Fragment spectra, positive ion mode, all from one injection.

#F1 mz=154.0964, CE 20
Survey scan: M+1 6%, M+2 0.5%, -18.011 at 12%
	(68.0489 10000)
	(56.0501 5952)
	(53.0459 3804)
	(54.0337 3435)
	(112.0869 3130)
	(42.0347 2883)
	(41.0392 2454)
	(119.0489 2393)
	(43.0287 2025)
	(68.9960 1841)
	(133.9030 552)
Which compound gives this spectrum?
Ion formula probably C7H12N3O+. Estimated probability 0.78. RT 128 s.
Candidates for C7H11N3O [M+H]+, with the chance of each: N-Acetylhistamine, CC(=O)NCCc1c[nH]cn1: 0.12 | other: 0.88
Peak formulas, by exact mass: 41.0392 C3H5+ (loss of C4H7N3O) | 54.0337 C3H4N+ (loss of C4H8N2O) | 56.0501 C3H6N+ (loss of C4H6N2O) | 68.0489 C4H6N+ (loss of C3H6N2O) | 112.0869 C5H10N3+ (loss of C2H2O)

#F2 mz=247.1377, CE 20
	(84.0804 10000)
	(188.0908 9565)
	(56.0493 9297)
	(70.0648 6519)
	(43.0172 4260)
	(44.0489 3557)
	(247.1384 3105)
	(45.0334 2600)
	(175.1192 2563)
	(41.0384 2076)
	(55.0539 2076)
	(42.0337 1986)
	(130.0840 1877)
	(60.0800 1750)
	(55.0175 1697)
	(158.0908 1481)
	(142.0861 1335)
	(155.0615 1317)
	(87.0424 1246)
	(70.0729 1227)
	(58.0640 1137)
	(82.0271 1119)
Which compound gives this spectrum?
Fragments with one fitting formula: 70.0648 C4H8N+, 60.0800 C3H10N+, 55.0539 C4H7+, 55.0175 C3H3O+, 45.0334 C2H5O+, 44.0489 C2H6N+, 43.0172 C2H3O+, 42.0337 C2H4N+, 41.0384 C3H5+. Often a marker: 70.0648 (proline immonium); isomers are possible. No confident formula. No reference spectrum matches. RT 128 s.

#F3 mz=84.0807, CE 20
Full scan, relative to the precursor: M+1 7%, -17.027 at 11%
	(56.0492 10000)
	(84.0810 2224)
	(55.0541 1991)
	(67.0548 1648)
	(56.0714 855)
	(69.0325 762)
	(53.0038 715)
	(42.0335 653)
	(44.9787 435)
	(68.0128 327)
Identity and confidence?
The ion is C5H10N+. A better scan would help confirm this. Estimated probability 0.98. RT 129 s.
Peak formulas, by exact mass: 42.0335 C2H4N+ (loss of C3H6) | 55.0541 C4H7+ (loss of CH3N) | 56.0492 C3H6N+ (loss of C2H4) | 67.0548 C5H7+ (loss of NH3) | 84.0810 precursor

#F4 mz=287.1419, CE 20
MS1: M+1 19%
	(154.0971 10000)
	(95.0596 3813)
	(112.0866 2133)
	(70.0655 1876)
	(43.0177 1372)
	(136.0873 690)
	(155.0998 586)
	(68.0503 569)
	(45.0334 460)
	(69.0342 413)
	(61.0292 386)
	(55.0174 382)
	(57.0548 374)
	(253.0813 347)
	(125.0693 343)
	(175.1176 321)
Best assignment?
Ion C12H20N3O5+, likely [M+H]+ of C12H19N3O5; structure open. The selected precursor is its M+1 isotope peak. Estimated probability 0.74. RT 130 s.

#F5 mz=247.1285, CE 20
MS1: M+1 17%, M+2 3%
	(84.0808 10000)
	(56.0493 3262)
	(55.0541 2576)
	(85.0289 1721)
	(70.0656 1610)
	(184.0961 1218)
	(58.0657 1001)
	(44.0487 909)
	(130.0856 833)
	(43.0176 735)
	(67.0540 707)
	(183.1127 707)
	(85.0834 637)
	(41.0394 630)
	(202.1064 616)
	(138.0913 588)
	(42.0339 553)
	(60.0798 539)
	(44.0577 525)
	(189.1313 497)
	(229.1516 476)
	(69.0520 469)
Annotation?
Fragments with one fitting formula: 138.0913 C8H12NO+, 130.0856 C6H12NO2+, 84.0808 C5H10N+, 67.0540 C5H7+, 56.0493 C3H6N+, 55.0541 C4H7+, 44.0487 C2H6N+, 43.0176 C2H3O+, 42.0339 C2H4N+. Often a marker: 84.0808 (lysine or pipecolate immonium); isomers are possible. Formula candidates: C10H19N2O5+, score 0.11; C11H23N2S2+, score 0.09. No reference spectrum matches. RT 131 s.

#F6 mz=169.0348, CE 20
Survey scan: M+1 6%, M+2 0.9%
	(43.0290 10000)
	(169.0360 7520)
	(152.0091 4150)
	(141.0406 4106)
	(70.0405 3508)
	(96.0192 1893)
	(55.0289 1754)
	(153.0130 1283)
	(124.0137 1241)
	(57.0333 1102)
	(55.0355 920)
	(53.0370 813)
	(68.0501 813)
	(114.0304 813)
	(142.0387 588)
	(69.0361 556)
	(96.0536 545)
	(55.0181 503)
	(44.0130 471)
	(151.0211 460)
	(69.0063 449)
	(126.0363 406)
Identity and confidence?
Likely Uric acid, O=c1[nH]c(=O)c2[nH]c(O)nc2[nH]1 (C5H4N4O3, [M+H]+). Estimated probability 0.74. RT 133 s.
Candidates for C5H4N4O3 [M+H]+, with the chance of each: Uric acid, O=c1[nH]c(=O)c2[nH]c(O)nc2[nH]1: 0.74 | 2,4-dihydro-1H-pyrazolo[4,3-d]pyrimidine-3,5,7-trione, O=c1[nH]c(=O)c2[nH][nH]c(=O)c2[nH]1: 0.06 | other: 0.20
Peak formulas, by exact mass: 44.0130 CH2NO+ (loss of C4H3N3O2) | 55.0181 C3H3O+ (loss of C2H2N4O2) | 55.0289 C2H3N2+ (loss of C3H2N2O3) | 57.0333 C3H5O+ (loss of C2N4O2) | 96.0192 C3H2N3O+ (loss of C2H3NO2) | 124.0137 C4H2N3O2+ (loss of CH3NO) | 141.0406 C4H5N4O2+ (loss of CO) | 169.0360 precursor

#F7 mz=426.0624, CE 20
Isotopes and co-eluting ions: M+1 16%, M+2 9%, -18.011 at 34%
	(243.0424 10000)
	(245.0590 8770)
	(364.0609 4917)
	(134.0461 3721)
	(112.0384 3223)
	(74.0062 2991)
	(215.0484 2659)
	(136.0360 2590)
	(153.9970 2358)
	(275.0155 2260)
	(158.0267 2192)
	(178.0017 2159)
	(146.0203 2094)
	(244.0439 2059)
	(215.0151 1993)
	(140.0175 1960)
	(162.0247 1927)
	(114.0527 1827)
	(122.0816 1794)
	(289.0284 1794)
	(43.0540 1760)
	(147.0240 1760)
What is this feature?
Fragments with one fitting formula: 112.0384 C5H6NO2+, 43.0540 C3H7+. No confident formula. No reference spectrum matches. RT 137 s.

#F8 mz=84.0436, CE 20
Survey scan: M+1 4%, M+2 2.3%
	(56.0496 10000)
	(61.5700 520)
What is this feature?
The ion is C4H6NO+. A better scan would help confirm this. Estimated probability 0.98. RT 138 s.
Peak formulas, by exact mass: 56.0496 C3H6N+ (loss of CO)

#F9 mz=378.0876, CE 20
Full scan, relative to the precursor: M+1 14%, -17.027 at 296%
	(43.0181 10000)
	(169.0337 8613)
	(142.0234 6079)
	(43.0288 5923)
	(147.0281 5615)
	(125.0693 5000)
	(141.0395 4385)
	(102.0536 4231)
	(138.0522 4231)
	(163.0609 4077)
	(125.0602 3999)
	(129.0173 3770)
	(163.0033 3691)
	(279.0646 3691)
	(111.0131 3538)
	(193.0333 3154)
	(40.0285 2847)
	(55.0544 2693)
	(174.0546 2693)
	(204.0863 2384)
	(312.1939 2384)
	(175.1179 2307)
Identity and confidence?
Ion formula probably C12H12N9O6+. Another ion of the same compound would help confirm this. Estimated probability 0.80. RT 139 s.
Peak formulas, by exact mass: 43.0181 C2H3O+ | 55.0544 C4H7+ | 129.0173 C5H5O4+ | 142.0234 C4H4N3O3+ | 147.0281 C5H7O5+ | 163.0609 C7H7N4O+ | 204.0863 C9H10N5O+ (loss of C3H2N4O5)

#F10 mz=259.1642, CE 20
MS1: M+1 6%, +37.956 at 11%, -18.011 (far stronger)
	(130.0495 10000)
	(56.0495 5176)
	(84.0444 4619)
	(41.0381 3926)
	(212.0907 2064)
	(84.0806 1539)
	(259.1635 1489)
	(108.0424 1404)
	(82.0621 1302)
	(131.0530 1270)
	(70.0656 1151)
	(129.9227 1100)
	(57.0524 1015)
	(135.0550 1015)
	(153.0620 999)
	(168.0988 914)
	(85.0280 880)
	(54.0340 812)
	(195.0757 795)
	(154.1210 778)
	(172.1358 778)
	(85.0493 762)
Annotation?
Ion C12H23N2O4+, likely [M+H]+ of C12H22N2O4; structure open. Class: Carboxylic acids and derivatives. Estimated probability 0.79. RT 139 s.
Candidates for C12H22N2O4 [M+H]+, with the chance of each: Gln-C7:0, CCCCCCC(=O)NC(CCC(N)=O)C(=O)O: 0.10 | 4-methylhexanoylglutamine, CCC(C)CCC(=O)NC(CCC(N)=O)C(=O)O: 0.09 | 5-amino-2-(2,4-dimethylpentanoylamino)-5-oxopentanoic acid, CC(C)CC(C)C(=O)NC(CCC(N)=O)C(=O)O: 0.04 | other: 0.77
Peak formulas, by exact mass: 41.0381 C3H5+ | 54.0340 C3H4N+ | 56.0495 C3H6N+ | 70.0656 C4H8N+ (loss of C8H15NO4) | 84.0444 C4H6NO+ (loss of C8H17NO3) | 84.0806 C5H10N+ (loss of C7H13NO4) | 85.0280 C4H5O2+ (loss of C8H18N2O2) | 130.0495 C5H8NO3+ (loss of C7H15NO) | 135.0550 C7H7N2O+ (loss of C5H16O3) | 259.1635 precursor

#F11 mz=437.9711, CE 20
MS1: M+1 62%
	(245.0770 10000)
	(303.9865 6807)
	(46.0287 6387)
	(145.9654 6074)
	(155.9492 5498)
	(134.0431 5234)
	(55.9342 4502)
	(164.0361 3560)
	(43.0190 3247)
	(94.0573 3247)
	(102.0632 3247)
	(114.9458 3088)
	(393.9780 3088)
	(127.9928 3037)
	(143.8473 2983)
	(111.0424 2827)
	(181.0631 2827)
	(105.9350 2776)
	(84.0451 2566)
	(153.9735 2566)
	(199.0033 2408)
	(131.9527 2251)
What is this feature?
No confident formula. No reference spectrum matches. RT 140 s.

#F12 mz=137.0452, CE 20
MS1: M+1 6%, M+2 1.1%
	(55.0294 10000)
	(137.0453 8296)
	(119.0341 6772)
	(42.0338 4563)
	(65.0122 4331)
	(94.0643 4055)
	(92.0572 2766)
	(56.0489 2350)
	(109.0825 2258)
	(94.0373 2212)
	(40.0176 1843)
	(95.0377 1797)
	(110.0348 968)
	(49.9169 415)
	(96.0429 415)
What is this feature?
Ion C5H5N4O+, likely [M+H]+ of C5H4N4O; structure open. Estimated probability 0.81. RT 141 s.
Candidates for C5H4N4O [M+H]+, with the chance of each: Allopurinol, Oc1ncnc2n[nH]cc12: 0.44 | Hypoxanthine, Oc1ncnc2nc[nH]c12: 0.20 | 1H-imidazo[4,5-d][1,2,6]oxadiazepine, C1=NOC=Nc2nc[nH]c21: 0.12 | other: 0.24
Peak formulas, by exact mass: 40.0176 C2H2N+ (loss of C3H3N3O) | 42.0338 C2H4N+ (loss of C3HN3O) | 55.0294 C2H3N2+ (loss of C3H2N2O) | 65.0122 C3HN2+ (loss of C2H4N2O) | 110.0348 C4H4N3O+ (loss of HCN) | 119.0341 C5H3N4+ (loss of H2O) | 137.0453 precursor

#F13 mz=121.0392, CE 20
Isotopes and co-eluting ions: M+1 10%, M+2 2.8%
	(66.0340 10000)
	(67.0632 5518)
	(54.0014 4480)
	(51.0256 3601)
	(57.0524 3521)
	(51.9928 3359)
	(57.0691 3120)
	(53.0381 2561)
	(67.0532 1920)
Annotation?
Ion formula probably C6H5N2O+. Possibly formed in the source. Much of the strong signal is not assigned to this ion. RT 141 s.

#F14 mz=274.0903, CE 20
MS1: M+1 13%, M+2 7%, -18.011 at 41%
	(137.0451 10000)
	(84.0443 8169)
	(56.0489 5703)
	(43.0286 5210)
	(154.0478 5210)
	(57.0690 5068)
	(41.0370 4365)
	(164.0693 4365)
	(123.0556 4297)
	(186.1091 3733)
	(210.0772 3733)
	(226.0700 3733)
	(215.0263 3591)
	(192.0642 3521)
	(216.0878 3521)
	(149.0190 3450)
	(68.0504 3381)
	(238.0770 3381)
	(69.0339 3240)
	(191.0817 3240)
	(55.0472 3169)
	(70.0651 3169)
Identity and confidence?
Ion formula probably C11H16NO7+. A better scan would help confirm this. RT 142 s.

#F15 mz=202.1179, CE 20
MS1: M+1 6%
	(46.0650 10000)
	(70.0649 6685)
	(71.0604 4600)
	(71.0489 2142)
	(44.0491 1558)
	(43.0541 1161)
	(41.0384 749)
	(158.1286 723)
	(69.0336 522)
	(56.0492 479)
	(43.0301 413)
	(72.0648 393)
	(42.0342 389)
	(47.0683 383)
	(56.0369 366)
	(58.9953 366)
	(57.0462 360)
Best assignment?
[M+H]+ of C8H15N3O3; best candidate, uncertain: 2-Oxo-5-(3,3-dimethylguanidine-1-yl)pentanoic acid, CN(C)C(N)=NCCCC(=O)C(=O)O. Class: Carboxylic acids and derivatives. Estimated probability 0.66. RT 144 s.
Candidates for C8H15N3O3 [M+H]+, with the chance of each: 2-Oxo-5-(3,3-dimethylguanidine-1-yl)pentanoic acid, CN(C)C(N)=NCCCC(=O)C(=O)O: 0.66 | CN(C)NC=NCCCC(=O)C(=O)O: 0.05 | other: 0.29
Peak formulas, by exact mass: 41.0384 C3H5+ (loss of C5H11N3O3) | 43.0541 C3H7+ (loss of C5H9N3O3) | 44.0491 C2H6N+ (loss of C6H10N2O3) | 46.0650 C2H8N+ (loss of C6H8N2O3) | 56.0492 C3H6N+ (loss of C5H10N2O3) | 69.0336 C4H5O+ (loss of C4H11N3O2) | 70.0649 C4H8N+ (loss of C4H8N2O3) | 71.0489 C4H7O+ (loss of C4H9N3O2) | 71.0604 C3H7N2+ (loss of C5H9NO3) | 158.1286 C7H16N3O+ (loss of CO2)

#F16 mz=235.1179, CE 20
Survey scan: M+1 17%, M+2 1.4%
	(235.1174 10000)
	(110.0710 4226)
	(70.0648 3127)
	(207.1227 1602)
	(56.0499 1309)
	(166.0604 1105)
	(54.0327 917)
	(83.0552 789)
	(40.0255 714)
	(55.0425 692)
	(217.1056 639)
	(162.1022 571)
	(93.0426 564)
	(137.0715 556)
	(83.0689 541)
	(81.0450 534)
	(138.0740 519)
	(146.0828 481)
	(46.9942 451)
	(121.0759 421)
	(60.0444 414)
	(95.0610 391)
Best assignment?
[M+H]+ of C11H14N4O2; best candidate, uncertain: Cyclo(his-pro), O=C1C(Cc2cnc[nH]2)N=C(O)C2CCCN12. Class: Carboxylic acids and derivatives. Estimated probability 0.62. RT 148 s.
Candidates for C11H14N4O2 [M+H]+, with the chance of each: Cyclo(his-pro), O=C1C(Cc2cnc[nH]2)N=C(O)C2CCCN12: 0.62 | other: 0.38
Peak formulas, by exact mass: 54.0327 C3H4N+ (loss of C8H11N3O2) | 56.0499 C3H6N+ (loss of C8H9N3O2) | 60.0444 C2H6NO+ (loss of C9H9N3O) | 70.0648 C4H8N+ (loss of C7H7N3O2) | 81.0450 C4H5N2+ (loss of C7H10N2O2) | 95.0610 C5H7N2+ (loss of C6H8N2O2) | 110.0710 C5H8N3+ (loss of C6H7NO2) | 121.0759 C7H9N2+ (loss of C4H6N2O2) | 146.0828 C9H10N2+• | 162.1022 C9H12N3+ (loss of C2H3NO2) | 166.0604 C7H8N3O2+ (loss of C4H7N) | 207.1227 C10H15N4O+ (loss of CO) | 235.1174 precursor

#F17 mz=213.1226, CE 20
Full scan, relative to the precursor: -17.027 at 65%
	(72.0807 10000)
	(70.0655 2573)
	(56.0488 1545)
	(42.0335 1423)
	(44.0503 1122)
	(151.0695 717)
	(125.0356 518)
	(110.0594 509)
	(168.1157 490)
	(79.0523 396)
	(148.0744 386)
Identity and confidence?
Ion C10H17N2O3+, likely [M+H]+ of C10H16N2O3; structure open. Estimated probability 0.83. RT 149 s.
Peak formulas, by exact mass: 42.0335 C2H4N+ (loss of C8H13NO3) | 44.0503 C2H6N+ (loss of C8H11NO3) | 56.0488 C3H6N+ (loss of C7H11NO3) | 70.0655 C4H8N+ (loss of C6H9NO3) | 72.0807 C4H10N+ (loss of C6H7NO3) | 110.0594 C6H8NO+ (loss of C4H9NO2)

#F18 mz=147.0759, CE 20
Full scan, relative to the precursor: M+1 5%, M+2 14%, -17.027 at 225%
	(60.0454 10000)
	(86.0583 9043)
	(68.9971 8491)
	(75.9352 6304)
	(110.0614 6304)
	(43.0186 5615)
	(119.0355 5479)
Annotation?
Ion formula probably C5H11N2O3+. A better scan would help confirm this. Much of the strong signal is not assigned to this ion. RT 150 s.

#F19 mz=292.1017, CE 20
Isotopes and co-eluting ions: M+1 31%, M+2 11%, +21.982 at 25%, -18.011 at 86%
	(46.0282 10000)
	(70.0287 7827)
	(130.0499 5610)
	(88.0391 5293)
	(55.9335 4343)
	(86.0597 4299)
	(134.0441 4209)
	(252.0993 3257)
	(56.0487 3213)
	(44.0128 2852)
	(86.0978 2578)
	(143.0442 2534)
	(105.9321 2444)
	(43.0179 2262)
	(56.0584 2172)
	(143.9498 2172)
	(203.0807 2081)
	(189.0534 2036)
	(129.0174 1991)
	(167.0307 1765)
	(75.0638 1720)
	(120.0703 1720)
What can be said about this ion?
Precursor loses C6H10O5 to 130.0499. Fragments with one fitting formula: 143.0442 C5H7N2O3+, 130.0499 C5H8NO3+, 88.0391 C3H6NO2+, 86.0597 C4H8NO+, 70.0287 C3H4NO+, 56.0487 C3H6N+, 43.0179 C2H3O+. No confident formula. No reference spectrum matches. RT 151 s.

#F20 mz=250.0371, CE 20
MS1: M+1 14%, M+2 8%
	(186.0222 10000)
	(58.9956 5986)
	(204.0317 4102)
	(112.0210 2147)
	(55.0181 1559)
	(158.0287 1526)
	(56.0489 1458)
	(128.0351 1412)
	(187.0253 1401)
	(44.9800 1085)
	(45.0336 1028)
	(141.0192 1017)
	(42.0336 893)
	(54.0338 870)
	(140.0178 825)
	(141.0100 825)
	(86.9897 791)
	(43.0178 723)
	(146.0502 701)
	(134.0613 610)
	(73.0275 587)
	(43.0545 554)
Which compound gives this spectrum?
Ion formula probably C8H12NO6S+. Class: Carboxylic acids and derivatives. A better scan would help confirm this. Estimated probability 0.85. RT 151 s.
Peak formulas, by exact mass: 42.0336 C2H4N+ | 43.0178 C2H3O+ | 43.0545 C3H7+ | 44.9800 CHS+ | 45.0336 C2H5O+ | 54.0338 C3H4N+ (loss of C5H8O6S) | 55.0181 C3H3O+ (loss of C5H9NO5S) | 56.0489 C3H6N+ (loss of C5H6O6S) | 58.9956 C2H3S+ (loss of C6H9NO6) | 73.0275 C3H5O2+ (loss of C5H7NO4S) | 86.9897 C3H3OS+ (loss of C5H9NO5) | 112.0210 C5H6NS+ (loss of C3H6O6) | 140.0178 C2H6NO6+ (loss of C6H6S) | 186.0222 C7H8NO3S+ (loss of CH2O2 + H2O) | 204.0317 C7H10NO4S+ (loss of CH2O2)

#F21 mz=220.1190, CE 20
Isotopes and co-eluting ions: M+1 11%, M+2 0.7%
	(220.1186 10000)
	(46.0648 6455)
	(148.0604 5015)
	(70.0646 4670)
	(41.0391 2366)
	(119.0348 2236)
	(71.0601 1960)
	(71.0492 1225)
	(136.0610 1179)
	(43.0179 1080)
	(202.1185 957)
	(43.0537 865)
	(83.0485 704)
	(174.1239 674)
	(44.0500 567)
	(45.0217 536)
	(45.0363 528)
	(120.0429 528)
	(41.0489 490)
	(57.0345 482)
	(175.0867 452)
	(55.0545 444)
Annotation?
Fragments with one fitting formula: 136.0610 C5H6N5+, 119.0348 C5H3N4+, 83.0485 C5H7O+, 71.0601 C3H7N2+, 71.0492 C4H7O+, 70.0646 C4H8N+, 55.0545 C4H7+, 46.0648 C2H8N+, 43.0537 C3H7+, 43.0179 C2H3O+. Often a marker: 136.0610 (protonated adenine), 70.0646 (proline immonium); isomers are possible. No confident formula. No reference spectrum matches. RT 152 s.

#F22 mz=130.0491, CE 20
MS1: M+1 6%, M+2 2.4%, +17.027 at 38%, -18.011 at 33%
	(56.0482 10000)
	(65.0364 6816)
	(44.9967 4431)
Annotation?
Ion formula probably C5H8NO3+. RT 153 s.

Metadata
Sample origin: Homo sapiens
Mass spectrometer: Bruker TIMS tof MS
Material: urine
Extract: FASP residue (concentrate)
Sample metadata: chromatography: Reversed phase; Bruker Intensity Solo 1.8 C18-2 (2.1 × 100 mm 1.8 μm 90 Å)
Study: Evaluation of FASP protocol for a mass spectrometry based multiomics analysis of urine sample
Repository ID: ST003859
